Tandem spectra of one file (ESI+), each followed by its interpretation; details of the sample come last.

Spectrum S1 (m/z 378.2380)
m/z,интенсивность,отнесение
70.0655,82,C4H8N+
72.0812,74,C4H10N+
86.0967,999,C5H12N+
87.1000,45,
116.0706,100,C5H10NO2+
118.0840,41,
120.0804,655,C8H10N+
136.0620,64,
142.1207,90,C8H16NO+
148.0704,43,C4H10N3O3+
152.0554,99,
163.0792,43,
166.0862,221,C9H12NO2+
167.0822,78,
169.1324,40,C9H17N2O+
185.1641,818,C10H21N2O+ loss of C10H11NO3
186.1674,61,
187.1428,163,C9H19N2O2+ loss of C11H13NO2
198.0928,51,
199.1035,61,
201.1201,81,
212.1018,94,C9H14N3O3+ loss of C11H18O
213.1599,67,C11H21N2O2+ loss of C9H11NO2
221.1296,60,
229.1533,88,C11H21N2O3+ loss of C9H11NO
233.1643,57,C14H21N2O+ loss of C6H11NO3
244.1006,70,
279.1733,66,
ID: [M+H]+ of C20H31N3O4; a weak lead is Leu-Val-Phe, CC(C)CC(N)C(=O)NC(C(=O)NC(Cc1ccccc1)C(=O)O)C(C)C or something close to it. Retention 2.8 min.

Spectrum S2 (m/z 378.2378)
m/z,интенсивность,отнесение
70.0661,102,C4H8N+
72.0818,129,
86.0962,999,C5H12N+
87.1001,77,
115.0497,54,C4H7N2O2+
116.0701,61,C5H10NO2+
120.0807,663,C8H10N+
121.0836,49,
136.0621,100,
144.0808,49,C10H10N+
152.0534,58,
152.1069,47,C9H14NO+
166.0862,181,C9H12NO2+
167.0821,87,C8H11N2O2+
173.1290,46,C8H17N2O2+
175.0688,40,
183.1489,46,C10H19N2O+ loss of C10H13NO3
184.1053,40,
185.1642,496,C10H21N2O+ loss of C10H11NO3
187.1432,84,C9H19N2O2+ loss of C11H13NO2
202.0824,38,
212.1028,74,C9H14N3O3+ loss of C11H18O
213.1581,80,C11H21N2O2+ loss of C9H11NO2
229.1530,111,C11H21N2O3+ loss of C9H11NO
233.1646,62,C14H21N2O+ loss of C6H11NO3
244.0956,46,
265.1527,43,C14H21N2O3+ loss of C6H11NO
279.1676,91,C15H23N2O3+ loss of C5H9NO
ID: [M+H]+ of C20H31N3O4; a weak lead is Leu-Val-Phe, CC(C)CC(N)C(=O)NC(C(=O)NC(Cc1ccccc1)C(=O)O)C(C)C or something close to it. Retention 2.8 min.

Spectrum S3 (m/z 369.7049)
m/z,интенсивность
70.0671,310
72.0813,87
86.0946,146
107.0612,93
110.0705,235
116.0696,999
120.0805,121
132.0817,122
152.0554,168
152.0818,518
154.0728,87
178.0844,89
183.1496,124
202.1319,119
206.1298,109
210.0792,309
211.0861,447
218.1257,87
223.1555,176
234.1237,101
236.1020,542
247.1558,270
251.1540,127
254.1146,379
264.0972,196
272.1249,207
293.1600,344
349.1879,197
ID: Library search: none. No confident formula. Small ions: 120.0805 C8H10N+, 116.0696 C5H10NO2+, 72.0813 C4H10N+. Retention 2.9 min.

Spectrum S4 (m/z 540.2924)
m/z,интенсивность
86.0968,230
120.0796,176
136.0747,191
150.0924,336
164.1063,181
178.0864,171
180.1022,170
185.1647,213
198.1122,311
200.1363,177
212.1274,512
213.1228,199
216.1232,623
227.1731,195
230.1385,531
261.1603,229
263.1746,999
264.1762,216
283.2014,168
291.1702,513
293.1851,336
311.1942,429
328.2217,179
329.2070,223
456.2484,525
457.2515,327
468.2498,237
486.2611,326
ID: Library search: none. No confident formula. Neutral losses: 3 H2O to 486.2611. Small ions: 86.0968 C5H12N+. Often a marker: 86.0968 (leucine or isoleucine immonium); isomers are possible. Retention 2.9 min.

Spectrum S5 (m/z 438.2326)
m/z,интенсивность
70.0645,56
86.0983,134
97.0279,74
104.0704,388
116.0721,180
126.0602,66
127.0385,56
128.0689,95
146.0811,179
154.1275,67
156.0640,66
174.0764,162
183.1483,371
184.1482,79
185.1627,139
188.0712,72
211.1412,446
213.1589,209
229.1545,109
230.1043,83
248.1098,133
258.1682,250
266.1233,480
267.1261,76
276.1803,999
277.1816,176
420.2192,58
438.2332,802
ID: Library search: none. No confident formula. Neutral losses: C6H10O5 to 276.1803, C6H12O6 to 258.1682. Small ions: 146.0811 C6H12NO3+, 104.0704 C4H10NO2+, 70.0645 C4H8N+. Retention 2.9 min.

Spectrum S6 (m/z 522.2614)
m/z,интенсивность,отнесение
86.0971,493,C5H12N+
116.0701,289,C5H10NO2+
120.0802,264,C8H10N+
128.1064,999,C7H14NO+
162.0912,365,C10H12NO+
164.1065,211,C10H14NO+
169.1327,834,C9H17N2O+
185.1642,279,C10H21N2O+
194.1171,241,C11H16NO2+
197.1282,834,C10H17N2O2+
199.1793,351,C11H23N2O+
212.1280,358,C11H18NO3+
213.1226,942,C10H17N2O3+
213.1593,219,C11H21N2O2+
214.1259,208,
215.1372,334,C10H19N2O3+
227.1743,216,C12H23N2O2+
230.1378,592,C11H20NO4+
241.1911,819,C13H25N2O2+
259.1442,275,C15H19N2O2+
269.1864,274,C14H25N2O3+
277.1904,420,C16H25N2O2+
310.2124,221,C16H28N3O3+
312.1928,208,
325.2134,281,
402.2050,293,C14H32N3O10+ loss of C8H8O
436.2796,270,
466.2899,212,
ID: Ion formula probably C22H40N3O11+. Retention 2.9 min.

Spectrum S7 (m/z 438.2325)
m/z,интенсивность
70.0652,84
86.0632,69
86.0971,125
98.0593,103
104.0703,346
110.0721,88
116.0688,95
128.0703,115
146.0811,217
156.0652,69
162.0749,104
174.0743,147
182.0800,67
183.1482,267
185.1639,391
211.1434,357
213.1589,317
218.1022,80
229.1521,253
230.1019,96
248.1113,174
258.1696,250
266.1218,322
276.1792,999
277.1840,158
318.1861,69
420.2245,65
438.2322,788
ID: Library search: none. No confident formula. Neutral losses: C6H10O5 to 276.1792, C6H12O6 to 258.1696. Small ions: 146.0811 C6H12NO3+, 116.0688 C5H10NO2+, 104.0703 C4H10NO2+, 86.0971 C5H12N+, 70.0652 C4H8N+. Retention 2.9 min.

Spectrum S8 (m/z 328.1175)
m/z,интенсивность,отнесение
198.0912,41,C13H12NO+ loss of C5H6O4
236.0700,160,C15H10NO2+ loss of C3H8O3
268.0596,91,C15H10NO4+ loss of C3H8O
296.0906,999,C17H14NO4+ loss of CH4O
297.0957,164,
ID: Ion formula probably C18H18NO5+. This scan alone may not settle the call. Retention 2.9 min.

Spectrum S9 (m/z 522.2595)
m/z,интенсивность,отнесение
70.0659,117,C4H8N+
86.0963,355,C5H12N+
116.0703,125,C5H10NO2+
128.1063,999,C7H14NO+
129.1103,172,
162.0916,125,C10H12NO+
164.1068,157,C10H14NO+
169.1328,280,C9H17N2O+
197.1286,354,C10H17N2O2+
199.1794,278,C11H23N2O+
201.1225,198,C9H17N2O3+
212.1282,244,C11H18NO3+
213.1234,365,C10H17N2O3+
215.1390,139,C10H19N2O3+
227.1748,249,C12H23N2O2+
230.1384,294,C11H20NO4+
241.1895,667,C13H25N2O2+
242.1925,175,
247.1298,122,
248.1480,234,C11H22NO5+
259.1435,140,C15H19N2O2+
269.1849,202,C14H25N2O3+
277.1890,297,C16H25N2O2+
307.2032,119,
310.2110,117,C16H28N3O3+
312.1904,130,C15H26N3O4+
325.2113,196,C17H29N2O4+ loss of C5H11NO7
402.2267,107,
ID: Ion formula probably C22H40N3O11+. This scan alone may not settle the call. Retention 2.9 min.

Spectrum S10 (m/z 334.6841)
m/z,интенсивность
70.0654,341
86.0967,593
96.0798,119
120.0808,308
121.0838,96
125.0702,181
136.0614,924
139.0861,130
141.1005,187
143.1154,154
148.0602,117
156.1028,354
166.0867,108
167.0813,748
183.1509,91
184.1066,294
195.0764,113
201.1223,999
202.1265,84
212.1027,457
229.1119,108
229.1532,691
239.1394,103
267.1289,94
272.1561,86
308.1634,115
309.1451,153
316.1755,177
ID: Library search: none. No confident formula. Small ions: 120.0808 C8H10N+, 86.0967 C5H12N+, 70.0654 C4H8N+. Often a marker: 120.0808 (phenylalanine immonium), 86.0967 (leucine or isoleucine immonium), 70.0654 (proline immonium); isomers are possible. Retention 3.0 min.

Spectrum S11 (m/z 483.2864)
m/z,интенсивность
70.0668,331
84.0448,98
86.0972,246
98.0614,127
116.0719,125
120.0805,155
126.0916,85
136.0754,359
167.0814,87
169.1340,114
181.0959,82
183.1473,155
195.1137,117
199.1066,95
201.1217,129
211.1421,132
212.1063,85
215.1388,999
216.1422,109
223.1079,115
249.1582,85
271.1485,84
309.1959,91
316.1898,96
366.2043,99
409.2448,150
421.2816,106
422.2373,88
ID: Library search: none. No confident formula. Small ions: 169.1340 C9H17N2O+, 126.0916 C7H12NO+, 120.0805 C8H10N+, 86.0972 C5H12N+, 84.0448 C4H6NO+. Often a marker: 120.0805 (phenylalanine immonium), 86.0972 (leucine or isoleucine immonium); isomers are possible. Retention 3.0 min.

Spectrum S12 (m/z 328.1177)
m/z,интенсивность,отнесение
70.0680,32,
144.0810,63,C10H10N+ loss of C8H8O5
198.0923,43,
200.0702,32,
236.0702,150,C15H10NO2+ loss of C3H8O3
268.0608,105,C15H10NO4+ loss of C3H8O
296.0907,999,C17H14NO4+ loss of CH4O
297.0935,204,
ID: Ion formula probably C18H18NO5+. This scan alone may not settle the call. Retention 3.0 min.

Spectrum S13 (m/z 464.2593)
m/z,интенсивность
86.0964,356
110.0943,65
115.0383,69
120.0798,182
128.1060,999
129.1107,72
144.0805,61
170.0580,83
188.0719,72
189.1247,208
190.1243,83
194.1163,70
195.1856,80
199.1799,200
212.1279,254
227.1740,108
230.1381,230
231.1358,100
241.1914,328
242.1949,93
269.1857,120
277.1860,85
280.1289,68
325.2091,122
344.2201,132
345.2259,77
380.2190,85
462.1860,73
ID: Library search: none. No confident formula. Small ions: 144.0805 C10H10N+, 115.0383 C5H7O3+, 86.0964 C5H12N+. Often a marker: 86.0964 (leucine or isoleucine immonium); isomers are possible. Retention 3.0 min.

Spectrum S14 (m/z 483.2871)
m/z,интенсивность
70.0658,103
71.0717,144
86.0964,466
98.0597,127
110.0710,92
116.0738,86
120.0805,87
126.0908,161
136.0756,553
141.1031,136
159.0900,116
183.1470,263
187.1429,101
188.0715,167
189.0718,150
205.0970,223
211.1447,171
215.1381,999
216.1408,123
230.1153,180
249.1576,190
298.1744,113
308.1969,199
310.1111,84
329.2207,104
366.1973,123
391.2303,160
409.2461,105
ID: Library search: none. Formula candidates: C25H43N2O5S+ 0.19. Small ions: 120.0805 C8H10N+, 86.0964 C5H12N+, 70.0658 C4H8N+. Often a marker: 86.0964 (leucine or isoleucine immonium); isomers are possible. Retention 3.1 min.

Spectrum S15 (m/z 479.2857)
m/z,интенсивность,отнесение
86.0965,268,C5H12N+
120.0807,85,C8H10N+
128.1076,395,C7H14NO+
129.1047,95,
136.0753,349,C8H10NO+
137.0789,48,
166.0865,64,C9H12NO2+
173.1269,999,C8H17N2O2+
174.1300,122,
188.0700,72,C11H10NO2+
189.0703,62,C15H9+
199.1796,171,C11H23N2O+
201.1217,611,C9H17N2O3+
201.1504,42,
203.1373,43,C9H19N2O3+
205.0984,60,
212.1300,61,
215.1374,44,C10H19N2O3+
230.1370,113,C11H20NO4+
241.1909,82,C13H25N2O2+
248.1497,81,C11H22NO5+
249.1602,111,C14H21N2O2+
277.1890,49,C16H25N2O2+
279.1718,208,
314.2061,84,C15H28N3O4+ loss of C9H11NO2
325.2107,50,C17H29N2O4+ loss of C7H10N2O2
358.2334,42,
479.2831,88,C24H39N4O6+ (precursor)
ID: C24H39N4O6+; most likely C24H38N4O6 as [M+H]+. No structure assigned. Retention 3.1 min.

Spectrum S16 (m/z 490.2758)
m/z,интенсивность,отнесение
72.0817,177,C4H10N+
86.0964,309,C5H12N+
114.0912,556,C6H12NO+
116.0709,408,C5H10NO2+
120.0806,239,C8H10N+
128.1065,407,C7H14NO+
172.0957,248,C8H14NO3+
185.1642,313,C10H21N2O+
186.1214,163,C8H16N3O2+
198.1114,184,C10H16NO3+
199.1814,100,
201.1222,167,C9H17N2O3+
212.1269,182,C11H18NO3+
213.1603,161,C11H21N2O2+
214.1186,81,C9H16N3O3+
216.1228,187,C10H18NO4+
227.1739,999,C12H23N2O2+
228.1777,121,
229.1530,97,C11H21N2O3+
230.1379,93,C11H20NO4+
234.1333,188,C10H20NO5+
248.1495,124,C11H22NO5+
255.1685,382,C13H23N2O3+
263.1013,160,C13H15N2O4+
263.1773,81,C20H23+
283.1992,79,C15H27N2O3+
311.1964,177,C16H27N2O4+ loss of C6H13NO5
329.2048,79,C16H29N2O5+ loss of C6H11NO4
ID: C22H40N3O9+; most likely C22H39N3O9 as [M+H]+. No structure assigned. This scan alone may not settle the call. Retention 3.1 min.

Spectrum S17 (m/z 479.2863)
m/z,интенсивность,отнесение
73.0840,40,
86.0967,410,C5H12N+
101.0718,74,C4H9N2O+
104.0715,41,
120.0797,163,C8H10N+
128.1065,176,C7H14NO+
136.0747,182,C8H10NO+
159.0916,48,C10H11N2+
166.0856,48,C9H12NO2+
173.1274,999,C8H17N2O2+
174.1307,93,
175.1271,45,
188.0693,93,C11H10NO2+
199.1799,54,C11H23N2O+
201.1225,480,C9H17N2O3+
202.1276,65,
212.1270,67,C11H18NO3+
213.1626,41,C16H21+
227.1780,39,
230.1365,59,
233.1658,45,
241.1907,202,C13H25N2O2+
277.1873,44,
279.1702,199,C15H23N2O3+
280.1762,40,
368.1574,42,
429.2547,89,
479.2865,92,C24H39N4O6+ (precursor)
ID: C24H39N4O6+; most likely C24H38N4O6 as [M+H]+. No structure assigned. Retention 3.1 min.

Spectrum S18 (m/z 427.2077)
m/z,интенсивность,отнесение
116.0728,98,
120.0807,942,C8H10N+
122.0817,65,C4H12NO3+
122.1010,68,
128.0800,62,
130.0644,79,C9H8N+
132.0803,88,C9H10N+
133.0637,63,C9H9O+
134.0958,117,C9H12N+
144.0794,146,C10H10N+
162.0916,999,C10H12NO+
163.0949,149,
166.0858,139,C9H12NO2+
170.0934,68,
171.0912,131,C11H11N2+
196.0935,67,
198.1145,73,
201.1209,63,C9H17N2O3+
264.1230,77,C14H18NO4+ loss of C6H13NO4
265.1247,79,
265.1535,189,C14H21N2O3+ loss of C6H10O5
283.1656,111,C14H23N2O4+ loss of C6H8O4
307.1642,154,C16H23N2O4+ loss of C4H8O4
343.1640,222,C19H23N2O4+ loss of CH8O4
344.1678,92,
353.1818,66,
381.1323,72,
381.1642,82,C18H25N2O7+ loss of C2H6O
ID: C20H31N2O8+; most likely C20H30N2O8 as [M+H]+. No structure assigned. This scan alone may not settle the call. Retention 3.1 min.

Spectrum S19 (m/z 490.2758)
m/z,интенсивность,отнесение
70.0659,91,C4H8N+
72.0802,106,C4H10N+
86.0957,200,C5H12N+
114.0906,654,C6H12NO+
116.0699,574,C5H10NO2+
120.0806,90,C8H10N+
128.1068,369,C7H14NO+
159.0923,97,C10H11N2+
172.0956,366,C8H14NO3+
185.1637,309,C10H21N2O+
186.1221,110,C8H16N3O2+
198.1124,245,C10H16NO3+
199.1797,138,C11H23N2O+
201.1226,521,C9H17N2O3+
212.1265,215,C11H18NO3+
213.1596,178,C11H21N2O2+
216.1210,222,C10H18NO4+
227.1740,999,C12H23N2O2+
228.1771,215,
229.1167,159,C10H17N2O4+
229.1552,99,C11H21N2O3+
230.1418,89,
234.1321,314,C10H20NO5+
235.1058,94,C12H15N2O3+
255.1696,514,C13H23N2O3+
263.1014,86,C13H15N2O4+
263.1739,107,C15H23N2O2+
311.1975,211,
ID: C22H40N3O9+; most likely C22H39N3O9 as [M+H]+. No structure assigned. This scan alone may not settle the call. Retention 3.1 min.

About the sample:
Organism or sample type: Pseudomonas aeruginosa
Instrument: impact
Preparation in this study: Cultures disrupted, extracted with 1:1 ethyl acetate/methanol, dried, resuspended in methanol with glycocholic acid; Bruker Maxis II qTOF, C18 column, 9 min water-acetonitrile gradient, positive ESI data-dependent MS/MS.
Medium: Soothill artificial sputum medium
Time: 72 h
Porcine gastric mucin % w/v: 0.5
Setting: static 24-well plate, 37 C
Strain: PAO1
Study: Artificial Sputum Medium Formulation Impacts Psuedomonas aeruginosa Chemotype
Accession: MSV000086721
